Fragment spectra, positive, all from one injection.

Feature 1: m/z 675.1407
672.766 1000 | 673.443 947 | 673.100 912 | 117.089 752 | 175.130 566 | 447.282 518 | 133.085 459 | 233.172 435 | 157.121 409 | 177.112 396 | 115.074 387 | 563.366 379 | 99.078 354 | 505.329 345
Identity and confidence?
No annotation. Retention 10.3 min.

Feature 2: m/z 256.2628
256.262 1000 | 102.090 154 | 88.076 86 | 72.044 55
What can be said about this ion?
Likely formula C16H33NO ([M+H]+, ion C16H34NO+). (p = 0.86). Retention 8.3 min.
Possible structures for C16H33NO [M+H]+ (probability): 33% N-tetradecylacetamide, CCCCCCCCCCCCCCNC(C)=O; 12% N-(12-methyltridecyl)acetamide, CC(=O)NCCCCCCCCCCCC(C)C; 11% Palmitamide, CCCCCCCCCCCCCCCC(N)=O; 5% N-methylpentadecanamide, CCCCCCCCCCCCCCC(=O)NC; 39% none of these
Peak assignments: m/z 256.262 precursor; m/z 102.090 C5H12NO+ (loss of C11H22); m/z 88.076 C4H10NO+ (loss of C12H24); m/z 72.044 C3H6NO+ (loss of C13H28)

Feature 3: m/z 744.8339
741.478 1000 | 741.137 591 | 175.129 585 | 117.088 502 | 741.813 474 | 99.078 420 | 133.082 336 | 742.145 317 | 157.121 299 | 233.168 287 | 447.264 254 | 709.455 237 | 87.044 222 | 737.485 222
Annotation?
By mass alone: 87.044 C4H7O2+. Retention 10.6 min.

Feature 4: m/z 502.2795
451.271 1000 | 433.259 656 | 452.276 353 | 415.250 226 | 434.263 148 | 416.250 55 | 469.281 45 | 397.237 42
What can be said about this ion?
Tentative formulas, best first: C28H40NO7+ (88% of fragment height). Retention 7.5 min.

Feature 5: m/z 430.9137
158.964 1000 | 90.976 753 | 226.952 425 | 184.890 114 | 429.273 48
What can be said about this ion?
Likely inorganic or metal-containing ion. (p = 0.80). Retention 12.5 min.

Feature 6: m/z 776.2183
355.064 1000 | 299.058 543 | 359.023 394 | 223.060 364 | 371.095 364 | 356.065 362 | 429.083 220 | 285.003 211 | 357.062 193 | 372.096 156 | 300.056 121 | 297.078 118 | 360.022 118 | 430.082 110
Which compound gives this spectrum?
Likely siloxane background ion. (p = 0.95). Retention 10.3 min.

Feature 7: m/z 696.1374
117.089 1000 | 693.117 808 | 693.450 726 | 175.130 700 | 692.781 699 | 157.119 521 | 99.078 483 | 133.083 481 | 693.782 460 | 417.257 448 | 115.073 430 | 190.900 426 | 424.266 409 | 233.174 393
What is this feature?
No confident match or formula. Retention 10.5 min.

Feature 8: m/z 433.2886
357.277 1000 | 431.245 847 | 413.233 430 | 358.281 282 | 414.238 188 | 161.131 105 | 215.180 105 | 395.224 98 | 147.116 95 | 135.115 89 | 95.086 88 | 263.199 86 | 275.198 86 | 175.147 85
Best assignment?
Ion formula probably C24H42NaO5+. Another ion of the same compound would help confirm this. Retention 6.8 min.

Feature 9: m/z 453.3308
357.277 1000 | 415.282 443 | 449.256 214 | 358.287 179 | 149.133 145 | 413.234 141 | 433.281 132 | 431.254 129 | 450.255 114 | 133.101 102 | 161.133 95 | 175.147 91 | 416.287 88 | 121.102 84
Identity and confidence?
Ion formula probably C25H45N2O5+. (p = 0.68). Retention 6.7 min.
Possible structures for C25H41NO5 [M+NH4]+ (probability): 15% CC(CCC(=O)O)C1CCC2C3CCC4CC(OC(N)=O)CCC4(C)C3CC(O)C12C (in silico); 85% none of these
Peak assignments: m/z 175.147 C13H19+; m/z 161.133 C12H17+; m/z 149.133 C11H17+; m/z 133.101 C10H13+; m/z 121.102 C9H13+

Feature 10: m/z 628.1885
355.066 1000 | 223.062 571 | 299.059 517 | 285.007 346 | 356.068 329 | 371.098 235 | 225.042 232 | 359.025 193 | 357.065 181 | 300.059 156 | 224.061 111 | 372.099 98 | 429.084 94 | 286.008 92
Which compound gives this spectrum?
Likely siloxane background ion. (p = 0.95). Retention 9.4 min.

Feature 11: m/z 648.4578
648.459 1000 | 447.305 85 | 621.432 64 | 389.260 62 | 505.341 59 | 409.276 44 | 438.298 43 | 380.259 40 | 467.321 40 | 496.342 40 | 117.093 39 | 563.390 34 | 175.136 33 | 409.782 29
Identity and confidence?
By mass alone: 117.093 C6H13O2+. Retention 11.4 min.

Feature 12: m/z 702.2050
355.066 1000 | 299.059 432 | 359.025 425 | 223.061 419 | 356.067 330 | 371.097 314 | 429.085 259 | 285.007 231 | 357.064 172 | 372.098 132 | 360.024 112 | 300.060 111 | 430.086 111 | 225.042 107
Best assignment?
Likely siloxane background ion. (p = 0.95). Retention 9.9 min.

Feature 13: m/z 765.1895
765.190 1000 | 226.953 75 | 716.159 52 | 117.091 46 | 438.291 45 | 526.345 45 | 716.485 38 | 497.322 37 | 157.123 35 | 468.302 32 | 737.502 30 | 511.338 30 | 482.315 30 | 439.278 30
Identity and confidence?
Not annotated. Retention 12.1 min.

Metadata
Species: Rattus norvegicus
Instrument: impact
Preparation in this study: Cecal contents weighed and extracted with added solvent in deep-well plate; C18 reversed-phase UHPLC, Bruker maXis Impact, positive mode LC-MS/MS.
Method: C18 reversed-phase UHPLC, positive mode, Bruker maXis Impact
Material: cecal content
MassIVE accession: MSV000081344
